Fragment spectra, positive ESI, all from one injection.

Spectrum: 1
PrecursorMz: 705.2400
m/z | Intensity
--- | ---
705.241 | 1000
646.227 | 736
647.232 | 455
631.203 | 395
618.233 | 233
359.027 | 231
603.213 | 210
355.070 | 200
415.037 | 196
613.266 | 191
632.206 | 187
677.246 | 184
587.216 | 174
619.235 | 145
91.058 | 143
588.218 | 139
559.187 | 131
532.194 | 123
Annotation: Neutral losses: CO to 677.246, C6H10O4 to 559.187. It comes off at 19.4 min.

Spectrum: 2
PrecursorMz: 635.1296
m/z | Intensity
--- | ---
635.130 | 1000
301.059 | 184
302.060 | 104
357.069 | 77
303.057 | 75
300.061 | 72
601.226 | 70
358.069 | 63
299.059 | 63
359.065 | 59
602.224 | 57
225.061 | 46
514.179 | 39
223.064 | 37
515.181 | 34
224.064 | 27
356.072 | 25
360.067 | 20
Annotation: Unknown. It comes off at 19.4 min.

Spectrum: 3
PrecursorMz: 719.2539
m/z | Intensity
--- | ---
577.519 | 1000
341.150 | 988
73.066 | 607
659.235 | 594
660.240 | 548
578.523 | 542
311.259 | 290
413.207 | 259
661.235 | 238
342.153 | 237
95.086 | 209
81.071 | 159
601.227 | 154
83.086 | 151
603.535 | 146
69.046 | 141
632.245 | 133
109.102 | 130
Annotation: Neutral losses: C2H4O2 to 659.235. Low-mass fragments fit 109.102 C8H13+, 95.086 C7H11+, 83.086 C6H11+, 81.071 C6H9+, 73.066 C4H9O+, 69.046 C3H5N2+. It comes off at 19.4 min.

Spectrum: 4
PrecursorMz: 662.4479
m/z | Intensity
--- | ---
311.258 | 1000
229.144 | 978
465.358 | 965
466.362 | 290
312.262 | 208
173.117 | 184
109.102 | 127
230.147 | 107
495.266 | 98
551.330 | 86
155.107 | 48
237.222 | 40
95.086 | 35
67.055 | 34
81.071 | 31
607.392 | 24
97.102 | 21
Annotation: Best ion formula, uncertain: C34H64NO11+. It comes off at 19.4 min.
Annotated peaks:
  465.358: C28H49O5+
  311.258: C19H35O3+
  229.144: C12H21O4+
  173.117: C9H17O3+
  155.107: C9H15O2+
  109.102: C8H13+

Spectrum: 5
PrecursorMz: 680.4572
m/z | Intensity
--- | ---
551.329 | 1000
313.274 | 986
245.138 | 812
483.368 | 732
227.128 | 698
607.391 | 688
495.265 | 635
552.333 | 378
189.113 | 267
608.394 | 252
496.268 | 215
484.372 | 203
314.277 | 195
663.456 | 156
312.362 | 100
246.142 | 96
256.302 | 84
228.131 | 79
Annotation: Not annotated. It comes off at 19.5 min.

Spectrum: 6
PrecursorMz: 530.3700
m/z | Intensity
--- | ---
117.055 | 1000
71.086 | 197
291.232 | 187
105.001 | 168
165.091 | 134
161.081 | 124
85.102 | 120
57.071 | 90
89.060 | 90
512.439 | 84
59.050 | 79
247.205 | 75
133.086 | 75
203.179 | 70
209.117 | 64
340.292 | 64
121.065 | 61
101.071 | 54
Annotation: Tentatively CCCCCCCCCc1ccc(OCCOCCOCCOCCOCCOCC(=O)OC)cc1 or a related isomer (C28H48O8, [M+NH4]+). It comes off at 19.5 min.
Annotated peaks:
  291.232: C19H31O2+
  247.205: C17H27O+
  203.179: C15H23+
  165.091: C10H13O2+
  161.081: C7H13O4+
  121.065: C8H9O+
  117.055: C5H9O3+
  85.102: C6H13+
  71.086: C5H11+
  59.050: C3H7O+
  57.071: C4H9+
Possible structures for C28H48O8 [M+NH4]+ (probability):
  27% CCCCCCCCCc1ccc(OCCOCCOCCOCCOCCOCC(=O)OC)cc1
  9% CCCCCCC(C)(C)c1ccc(OCCOCCOCCOCCOCCOCC(=O)OC)cc1 (in silico)
  64% other

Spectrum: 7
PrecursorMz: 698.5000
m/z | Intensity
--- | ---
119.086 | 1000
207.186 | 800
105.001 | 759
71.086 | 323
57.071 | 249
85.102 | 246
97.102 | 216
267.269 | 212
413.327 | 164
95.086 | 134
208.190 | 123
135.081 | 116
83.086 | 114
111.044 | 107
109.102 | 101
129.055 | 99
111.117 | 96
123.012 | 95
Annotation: Low-mass fragments fit 119.086 C9H11+, 111.117 C8H15+, 109.102 C8H13+, 97.102 C7H13+, 95.086 C7H11+, 85.102 C6H13+, 83.086 C6H11+, 71.086 C5H11+, 57.071 C4H9+. It comes off at 19.5 min.

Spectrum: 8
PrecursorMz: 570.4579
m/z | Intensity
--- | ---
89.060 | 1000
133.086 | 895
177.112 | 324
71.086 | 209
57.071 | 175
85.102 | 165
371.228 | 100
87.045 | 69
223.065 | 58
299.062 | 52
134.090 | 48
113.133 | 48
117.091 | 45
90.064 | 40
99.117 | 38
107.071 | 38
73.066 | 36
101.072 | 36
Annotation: Tentatively CCCCCCCCCCCCCOCCOCCOCCOCCOCCOCCOCCOCCO or a related isomer (C29H60O9, [M+NH4]+). Likely class: Organooxygen compounds. It comes off at 19.6 min.
Annotated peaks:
  371.228: C16H35O9+
  177.112: C8H17O4+
  133.086: C6H13O3+
  117.091: C6H13O2+
  113.133: C8H17+
  89.060: C4H9O2+
  87.045: C4H7O2+
  85.102: C6H13+
  71.086: C5H11+
  57.071: C4H9+
Possible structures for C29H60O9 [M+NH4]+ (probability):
  41% CCCCCCCCCCCCCOCCOCCOCCOCCOCCOCCOCCOCCO
  10% CC(C)CCCCCCCCCCOCCOCCOCCOCCOCCOCCOCCOCCO
  49% other

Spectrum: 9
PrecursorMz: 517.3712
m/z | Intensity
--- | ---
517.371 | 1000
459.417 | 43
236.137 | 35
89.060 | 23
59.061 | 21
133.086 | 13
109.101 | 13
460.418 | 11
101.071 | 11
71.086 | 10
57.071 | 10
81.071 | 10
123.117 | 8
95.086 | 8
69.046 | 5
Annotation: Ion formula C26H54NaO8+; adduct and structure open. This ion alone may not settle the call. It comes off at 19.6 min.

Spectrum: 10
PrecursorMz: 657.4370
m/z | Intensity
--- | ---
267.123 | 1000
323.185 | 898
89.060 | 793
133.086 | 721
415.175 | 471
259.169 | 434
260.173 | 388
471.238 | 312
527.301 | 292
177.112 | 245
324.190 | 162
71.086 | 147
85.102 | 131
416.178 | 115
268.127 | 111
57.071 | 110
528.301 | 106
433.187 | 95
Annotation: Low-mass fragments fit 89.060 C4H9O2+, 85.102 C6H13+, 71.086 C5H11+, 57.071 C4H9+. Commonly read as 89.060 (polyethylene glycol unit), though other structures fit. It comes off at 19.6 min.

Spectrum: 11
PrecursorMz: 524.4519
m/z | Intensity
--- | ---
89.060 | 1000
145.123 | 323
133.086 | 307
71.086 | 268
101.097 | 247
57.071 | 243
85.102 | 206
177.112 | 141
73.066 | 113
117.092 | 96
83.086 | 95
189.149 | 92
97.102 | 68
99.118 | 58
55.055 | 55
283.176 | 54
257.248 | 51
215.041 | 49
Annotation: Tentatively CCCCCCCCCCCCOCCOCCOCCOCCOCCOCCOCCCC or a related isomer (C28H58O7, [M+NH4]+). Likely class: Organooxygen compounds. It comes off at 19.6 min.
Annotated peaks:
  283.176: C12H27O7+
  257.248: C16H33O2+
  189.149: C10H21O3+
  145.123: C8H17O2+
  117.092: C6H13O2+
  101.097: C6H13O+
  99.118: C7H15+
  97.102: C7H13+
  85.102: C6H13+
  83.086: C6H11+
  73.066: C4H9O+
  71.086: C5H11+
  57.071: C4H9+
  55.055: C4H7+
Possible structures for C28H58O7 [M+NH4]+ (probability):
  70% CCCCCCCCCCCCOCCOCCOCCOCCOCCOCCOCCCC
  30% other

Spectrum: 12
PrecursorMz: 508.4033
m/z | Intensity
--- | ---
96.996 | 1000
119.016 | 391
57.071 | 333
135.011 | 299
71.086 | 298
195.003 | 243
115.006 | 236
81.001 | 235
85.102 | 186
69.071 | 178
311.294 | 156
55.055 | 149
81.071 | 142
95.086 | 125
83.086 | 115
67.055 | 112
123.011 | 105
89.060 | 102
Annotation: Tentative formulas, best first: C27H58NO5S+ 0.55. Under C27H58NO5S+: peaks explained: 311.294 C20H39O2+, 135.011 C4H7O3S+, 123.011 C3H7O3S+, 119.016 C4H7O2S+, 96.996 CH5O3S+, 95.086 C7H11+, 85.102 C6H13+, 83.086 C6H11+, 81.071 C6H9+, 81.001 CH5O2S+, 71.086 C5H11+, 69.071 C5H9+, 67.055 C5H7+, 57.071 C4H9+, 55.055 C4H7+. It comes off at 19.7 min.

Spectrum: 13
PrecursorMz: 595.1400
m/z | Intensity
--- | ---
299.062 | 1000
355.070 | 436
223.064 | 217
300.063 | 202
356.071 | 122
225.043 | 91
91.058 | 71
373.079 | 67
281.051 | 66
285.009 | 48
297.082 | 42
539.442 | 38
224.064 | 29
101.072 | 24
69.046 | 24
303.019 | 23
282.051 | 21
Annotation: Likely siloxane background ion. It comes off at 19.7 min.

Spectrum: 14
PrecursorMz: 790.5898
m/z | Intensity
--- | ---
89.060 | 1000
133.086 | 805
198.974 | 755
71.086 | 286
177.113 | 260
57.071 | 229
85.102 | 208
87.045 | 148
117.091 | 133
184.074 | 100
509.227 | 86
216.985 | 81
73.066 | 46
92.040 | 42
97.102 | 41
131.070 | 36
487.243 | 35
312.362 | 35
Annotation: Best ion formula, uncertain: C39H84NO14+. A better scan would help confirm this. It comes off at 19.7 min.
Annotated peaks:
  216.985: C3H5O11+
  198.974: C3H3O10+
  184.074: C9H12O4+•
  177.113: C8H17O4+
  133.086: C6H13O3+
  117.091: C6H13O2+
  97.102: C7H13+
  89.060: C4H9O2+
  87.045: C4H7O2+
  85.102: C6H13+
  73.066: C4H9O+
  71.086: C5H11+
  57.071: C4H9+
Possible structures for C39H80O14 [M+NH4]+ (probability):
  17% CCCCCCCCCCCCCOCCOCCOCCOCCOCCOCCOCCOCCOCCOCCOCCOCCOCCO
  3% CC(C)CCCCCCCCCCOCCOCCOCCOCCOCCOCCOCCOCCOCCOCCOCCOCCOCCO
  80% other

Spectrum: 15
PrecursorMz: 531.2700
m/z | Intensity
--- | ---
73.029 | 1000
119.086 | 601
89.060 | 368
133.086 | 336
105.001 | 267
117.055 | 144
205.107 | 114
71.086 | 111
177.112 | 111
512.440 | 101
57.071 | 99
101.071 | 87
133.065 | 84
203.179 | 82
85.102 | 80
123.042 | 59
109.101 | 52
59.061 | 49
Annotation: Low-mass fragments fit 119.086 C9H11+, 117.055 C5H9O3+, 109.101 C8H13+, 101.071 C4H9N2O+, 89.060 C4H9O2+, 85.102 C6H13+, 73.029 C3H5O2+, 71.086 C5H11+, 57.071 C4H9+. Commonly read as 89.060 (polyethylene glycol unit), though other structures fit. It comes off at 19.8 min.

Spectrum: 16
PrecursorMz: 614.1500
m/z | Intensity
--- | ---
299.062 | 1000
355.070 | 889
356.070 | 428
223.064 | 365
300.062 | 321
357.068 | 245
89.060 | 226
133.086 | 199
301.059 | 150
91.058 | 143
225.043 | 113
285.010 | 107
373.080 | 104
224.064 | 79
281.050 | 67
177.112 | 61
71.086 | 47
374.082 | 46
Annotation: Likely siloxane background ion. It comes off at 19.8 min.

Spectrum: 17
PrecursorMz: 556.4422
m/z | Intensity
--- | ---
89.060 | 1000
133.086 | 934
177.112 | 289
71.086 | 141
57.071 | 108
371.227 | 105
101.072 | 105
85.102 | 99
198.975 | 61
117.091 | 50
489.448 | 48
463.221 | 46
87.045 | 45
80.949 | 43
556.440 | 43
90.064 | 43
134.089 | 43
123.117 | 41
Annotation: Tentatively Octaethylene glycol monododecyl ether, CCCCCCCCCCCCOCCOCCOCCOCCOCCOCCOCCOCCO or a related isomer (C28H58O9, [M+NH4]+). Likely class: Organooxygen compounds. It comes off at 19.8 min.
Annotated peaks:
  556.440: C28H62NO9+ (precursor)
  371.227: C16H35O9+
  177.112: C8H17O4+
  133.086: C6H13O3+
  123.117: C9H15+
  117.091: C6H13O2+
  89.060: C4H9O2+
  87.045: C4H7O2+
  85.102: C6H13+
  71.086: C5H11+
  57.071: C4H9+
Possible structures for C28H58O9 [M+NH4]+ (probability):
  55% Octaethylene glycol monododecyl ether, CCCCCCCCCCCCOCCOCCOCCOCCOCCOCCOCCOCCO
  45% other

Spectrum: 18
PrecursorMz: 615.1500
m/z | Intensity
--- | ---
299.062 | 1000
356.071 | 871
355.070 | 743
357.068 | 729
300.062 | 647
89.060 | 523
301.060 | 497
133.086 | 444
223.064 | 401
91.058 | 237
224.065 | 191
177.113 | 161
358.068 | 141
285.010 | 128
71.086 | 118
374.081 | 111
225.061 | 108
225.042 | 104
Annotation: Low-mass fragments fit 89.060 C4H9O2+, 71.086 C5H11+. Commonly read as 89.060 (polyethylene glycol unit), though other structures fit. It comes off at 19.8 min.

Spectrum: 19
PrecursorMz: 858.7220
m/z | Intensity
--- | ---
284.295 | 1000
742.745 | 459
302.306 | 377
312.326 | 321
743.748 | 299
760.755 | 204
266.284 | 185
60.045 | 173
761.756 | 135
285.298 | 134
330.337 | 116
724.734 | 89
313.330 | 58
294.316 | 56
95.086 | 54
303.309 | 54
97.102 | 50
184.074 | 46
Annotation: Low-mass fragments fit 97.102 C7H13+, 95.086 C7H11+, 60.045 C2H6NO+. It comes off at 19.9 min.

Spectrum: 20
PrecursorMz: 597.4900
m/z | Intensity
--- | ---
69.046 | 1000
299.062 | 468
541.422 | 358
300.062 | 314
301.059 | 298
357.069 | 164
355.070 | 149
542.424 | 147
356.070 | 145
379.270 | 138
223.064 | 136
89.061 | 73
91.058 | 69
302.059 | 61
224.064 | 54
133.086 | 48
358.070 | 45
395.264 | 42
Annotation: Best ion formula, uncertain: C37H66NaO4+. This ion alone may not settle the call. Much of the strong signal is not assigned to this ion. It comes off at 19.9 min.

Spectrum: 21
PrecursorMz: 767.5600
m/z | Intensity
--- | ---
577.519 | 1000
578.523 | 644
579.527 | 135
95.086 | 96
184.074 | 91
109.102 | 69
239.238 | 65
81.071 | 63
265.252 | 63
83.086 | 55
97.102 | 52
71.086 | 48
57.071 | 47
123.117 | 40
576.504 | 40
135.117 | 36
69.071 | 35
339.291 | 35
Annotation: Low-mass fragments fit 109.102 C8H13+, 97.102 C7H13+, 95.086 C7H11+, 83.086 C6H11+, 81.071 C6H9+. It comes off at 19.9 min.

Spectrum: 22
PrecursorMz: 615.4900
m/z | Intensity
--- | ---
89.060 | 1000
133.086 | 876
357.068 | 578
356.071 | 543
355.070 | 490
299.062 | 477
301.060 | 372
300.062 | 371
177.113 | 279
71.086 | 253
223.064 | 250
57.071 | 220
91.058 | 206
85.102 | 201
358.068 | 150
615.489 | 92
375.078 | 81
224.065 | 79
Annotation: Low-mass fragments fit 89.060 C4H9O2+, 85.102 C6H13+, 71.086 C5H11+, 57.071 C4H9+. Commonly read as 89.060 (polyethylene glycol unit), though other structures fit. It comes off at 19.9 min.

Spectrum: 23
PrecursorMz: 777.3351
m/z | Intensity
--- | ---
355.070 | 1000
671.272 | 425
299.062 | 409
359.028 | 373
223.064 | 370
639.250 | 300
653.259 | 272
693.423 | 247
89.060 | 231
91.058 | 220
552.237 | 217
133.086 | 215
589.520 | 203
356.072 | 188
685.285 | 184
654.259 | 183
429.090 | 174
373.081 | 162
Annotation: Low-mass fragments fit 89.060 C4H9O2+. Commonly read as 89.060 (polyethylene glycol unit), though other structures fit. It comes off at 20.0 min.

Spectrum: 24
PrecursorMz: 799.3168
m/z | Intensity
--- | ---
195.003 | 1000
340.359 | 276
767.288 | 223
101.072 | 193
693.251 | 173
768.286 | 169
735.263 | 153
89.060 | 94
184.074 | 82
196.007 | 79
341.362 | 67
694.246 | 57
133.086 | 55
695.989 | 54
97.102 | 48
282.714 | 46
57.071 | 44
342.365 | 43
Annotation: Low-mass fragments fit 101.072 C4H9N2O+, 89.060 C4H9O2+. It comes off at 20.0 min.

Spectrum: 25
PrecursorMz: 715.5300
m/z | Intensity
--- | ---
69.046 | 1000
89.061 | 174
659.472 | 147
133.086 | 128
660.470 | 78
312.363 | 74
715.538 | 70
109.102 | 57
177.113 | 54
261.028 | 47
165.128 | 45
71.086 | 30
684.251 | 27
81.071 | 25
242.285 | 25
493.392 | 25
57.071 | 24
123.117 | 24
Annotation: Neutral losses: C4H8 to 659.472. Low-mass fragments fit 109.102 C8H13+, 89.061 C4H9O2+, 69.046 C3H5N2+. Commonly read as 89.061 (polyethylene glycol unit), though other structures fit. It comes off at 20.1 min.

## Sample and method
Species: Nostoc punctiforme
MS platform: Q Exactive
Preparation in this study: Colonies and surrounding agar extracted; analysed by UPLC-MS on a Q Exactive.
Genotype: pks2 knockout
Extract: colony and surrounding agar
Strain: ATCC 29133 (PCC 73102)
Data set: Nostoc punctiforme ATCC 29133
